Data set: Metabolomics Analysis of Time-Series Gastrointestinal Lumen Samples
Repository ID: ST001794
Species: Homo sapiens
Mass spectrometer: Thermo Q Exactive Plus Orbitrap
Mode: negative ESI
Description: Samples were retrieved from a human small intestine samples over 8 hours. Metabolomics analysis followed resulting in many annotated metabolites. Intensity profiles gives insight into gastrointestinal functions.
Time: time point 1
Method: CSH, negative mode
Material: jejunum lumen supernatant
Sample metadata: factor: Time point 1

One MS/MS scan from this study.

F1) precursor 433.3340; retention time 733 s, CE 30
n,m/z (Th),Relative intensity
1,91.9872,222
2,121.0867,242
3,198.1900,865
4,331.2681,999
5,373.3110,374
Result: Tentative composition C27H45O4-. A better scan would help confirm this. Some main peaks are unassigned, so the spectrum may be mixed.
